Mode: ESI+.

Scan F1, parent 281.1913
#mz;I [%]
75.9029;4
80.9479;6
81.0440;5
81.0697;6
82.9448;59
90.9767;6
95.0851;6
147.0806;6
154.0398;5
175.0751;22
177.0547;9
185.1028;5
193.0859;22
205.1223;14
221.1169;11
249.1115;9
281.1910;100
By mass alone: 95.0851 C7H11+, 81.0697 C6H9+. No formula scored well. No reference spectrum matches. Observed at 9.7 min.

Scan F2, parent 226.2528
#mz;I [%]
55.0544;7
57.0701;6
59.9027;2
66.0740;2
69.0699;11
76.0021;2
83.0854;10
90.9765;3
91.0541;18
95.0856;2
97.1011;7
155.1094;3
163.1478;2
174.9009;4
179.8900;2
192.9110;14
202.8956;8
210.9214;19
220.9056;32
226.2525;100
Tentative composition C15H32N+. Observed at 9.9 min.

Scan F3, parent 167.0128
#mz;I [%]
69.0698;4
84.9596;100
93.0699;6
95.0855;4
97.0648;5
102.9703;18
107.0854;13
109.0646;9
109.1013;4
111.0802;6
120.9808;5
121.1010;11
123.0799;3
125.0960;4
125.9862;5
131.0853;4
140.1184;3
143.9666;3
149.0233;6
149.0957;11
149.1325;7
Probably not a sample metabolite as such: calcium adduct ion, CaC5H7N2O2+. Observed at 9.8 min.

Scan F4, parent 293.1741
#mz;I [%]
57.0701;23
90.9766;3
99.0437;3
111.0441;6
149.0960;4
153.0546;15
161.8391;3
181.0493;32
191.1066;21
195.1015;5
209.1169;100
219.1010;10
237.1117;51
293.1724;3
Ion C17H25O4+, likely [M+H]+ of C17H24O4; structure open. Observed at 9.9 min.
Assigned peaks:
  57.0701 C4H9+
  111.0441 C6H7O2+
  149.0960 C10H13O+
  153.0546 C8H9O3+
  181.0493 C9H9O4+
  191.1066 C12H15O2+
  195.1015 C11H15O3+ loss of C6H10O
  209.1169 C12H17O3+ loss of C5H8O
  219.1010 C13H15O3+ loss of C4H10O
  237.1117 C13H17O4+ loss of C4H8
  293.1724 C17H25O4+ precursor

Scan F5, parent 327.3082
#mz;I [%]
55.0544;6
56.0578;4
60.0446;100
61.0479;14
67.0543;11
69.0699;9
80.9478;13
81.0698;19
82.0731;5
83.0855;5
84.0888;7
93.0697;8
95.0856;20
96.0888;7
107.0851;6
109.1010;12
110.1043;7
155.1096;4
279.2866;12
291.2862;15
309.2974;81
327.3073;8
Ion C20H40NO2+, likely [M+H]+ of C20H39NO2; structure open. The selected precursor is its M+1 isotope peak. Observed at 9.9 min.

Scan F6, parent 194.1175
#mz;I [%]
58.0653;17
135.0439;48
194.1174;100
Tentatively (4-carboxyphenyl)methyl-trimethylazanium, C[N+](C)(C)Cc1ccc(C(=O)O)cc1 or a related isomer (C11H16NO2, [M]+). Observed at 9.9 min.
Assigned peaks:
  58.0653 C3H8N+
  135.0439 C8H7O2+ loss of C3H9N
  194.1174 C11H16NO2+ precursor
Ranked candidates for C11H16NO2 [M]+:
  (4-carboxyphenyl)methyl-trimethylazanium, C[N+](C)(C)Cc1ccc(C(=O)O)cc1: 35%
  (3-carboxyphenyl)methyl-trimethylazanium, C[N+](C)(C)Cc1cccc(C(=O)O)c1: 6%
  something else: 59%

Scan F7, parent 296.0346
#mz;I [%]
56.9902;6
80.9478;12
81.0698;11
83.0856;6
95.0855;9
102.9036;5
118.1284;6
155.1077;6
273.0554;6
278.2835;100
By mass alone: 95.0855 C7H11+, 83.0856 C6H11+, 81.0698 C6H9+. No formula scored well. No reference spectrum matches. Observed at 9.7 min.

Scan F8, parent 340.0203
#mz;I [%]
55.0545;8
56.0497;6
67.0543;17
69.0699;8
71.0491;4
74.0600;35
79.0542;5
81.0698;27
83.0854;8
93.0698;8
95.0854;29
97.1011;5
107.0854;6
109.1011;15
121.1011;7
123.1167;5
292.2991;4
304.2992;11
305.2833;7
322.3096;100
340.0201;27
By mass alone: 121.1011 C9H13+, 109.1011 C8H13+, 107.0854 C8H11+, 95.0854 C7H11+, 93.0698 C7H9+, 83.0854 C6H11+, 81.0698 C6H9+, 74.0600 C3H8NO+, 69.0699 C5H9+, 67.0543 C5H7+, 56.0497 C3H6N+, 55.0545 C4H7+. No formula scored well. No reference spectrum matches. Observed at 9.9 min.

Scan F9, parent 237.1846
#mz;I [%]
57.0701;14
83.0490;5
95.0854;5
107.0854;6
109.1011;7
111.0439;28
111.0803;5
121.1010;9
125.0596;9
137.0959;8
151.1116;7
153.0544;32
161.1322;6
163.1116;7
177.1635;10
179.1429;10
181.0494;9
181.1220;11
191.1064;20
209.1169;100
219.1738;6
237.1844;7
Ion C15H25O2+, likely [M+H]+ of C15H24O2; structure open. Some main peaks are unassigned, so the spectrum may be mixed. Observed at 9.9 min.

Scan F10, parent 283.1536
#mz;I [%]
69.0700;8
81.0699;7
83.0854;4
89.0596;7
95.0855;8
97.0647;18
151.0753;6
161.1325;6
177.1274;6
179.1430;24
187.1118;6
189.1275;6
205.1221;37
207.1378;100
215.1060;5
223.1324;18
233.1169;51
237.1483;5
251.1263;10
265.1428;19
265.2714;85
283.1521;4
Ion C15H23O5+, likely [M+H]+ of C15H22O5; structure open. Observed at 9.8 min.
Assigned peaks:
  69.0700 C5H9+
  81.0699 C6H9+
  83.0854 C6H11+
  89.0596 C4H9O2+
  95.0855 C7H11+
  97.0647 C6H9O+
  151.0753 C9H11O2+
  161.1325 C12H17+
  177.1274 C12H17O+
  179.1430 C12H19O+
  187.1118 C13H15O+ loss of C2H8O4
  189.1275 C13H17O+ loss of C2H6O4
  205.1221 C13H17O2+ loss of C2H6O3
  207.1378 C13H19O2+ loss of C2H4O3
  215.1060 C14H15O2+ loss of CH8O3
  223.1324 C13H19O3+ loss of C2H4O2
  233.1169 C14H17O3+ loss of CH6O2
  237.1483 C14H21O3+ loss of CH2O2
  265.1428 C15H21O4+ loss of H2O
  283.1521 C15H23O5+ precursor

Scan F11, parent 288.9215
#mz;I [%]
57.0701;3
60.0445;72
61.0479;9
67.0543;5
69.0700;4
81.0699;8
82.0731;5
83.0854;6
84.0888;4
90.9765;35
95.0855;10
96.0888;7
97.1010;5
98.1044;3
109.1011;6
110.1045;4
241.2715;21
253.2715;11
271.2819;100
By mass alone: 83.0854 C6H11+, 81.0699 C6H9+, 67.0543 C5H7+, 60.0445 C2H6NO+. No formula scored well. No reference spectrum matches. Observed at 9.8 min.

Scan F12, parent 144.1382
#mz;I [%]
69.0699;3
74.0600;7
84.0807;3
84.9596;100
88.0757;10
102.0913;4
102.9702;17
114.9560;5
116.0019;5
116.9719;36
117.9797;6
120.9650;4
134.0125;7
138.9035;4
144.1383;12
Tentative composition C8H18NO+. Some main peaks are unassigned, so the spectrum may be mixed. Observed at 9.8 min.

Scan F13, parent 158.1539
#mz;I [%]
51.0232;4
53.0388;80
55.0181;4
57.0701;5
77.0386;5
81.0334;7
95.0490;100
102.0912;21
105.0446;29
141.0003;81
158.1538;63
Ion C9H20NO+, likely [M+H]+ of C9H19NO; structure open. Some main peaks are unassigned, so the spectrum may be mixed. Observed at 9.9 min.

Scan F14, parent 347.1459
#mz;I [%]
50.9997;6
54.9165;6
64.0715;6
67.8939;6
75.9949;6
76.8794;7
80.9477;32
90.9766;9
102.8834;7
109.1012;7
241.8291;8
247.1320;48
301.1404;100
Mass differences fit CH2O2 to 301.1404. By mass alone: 109.1012 C8H13+. No formula scored well. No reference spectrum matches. Observed at 9.8 min.

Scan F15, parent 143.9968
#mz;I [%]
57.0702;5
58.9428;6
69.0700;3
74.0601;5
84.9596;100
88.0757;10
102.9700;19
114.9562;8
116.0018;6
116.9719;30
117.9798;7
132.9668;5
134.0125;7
Likely inorganic or metal-containing ion. Observed at 9.9 min.

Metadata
Organism: Bacteroides thetaiotaomicron
Run details: strain: VPI-5482; treatment: alkyne palmitic acid; genotype: wild type; method: positive mode, data-dependent MS2
Project: Labeled B. thetaiotaomicron sphingolipids and host systems
Accession: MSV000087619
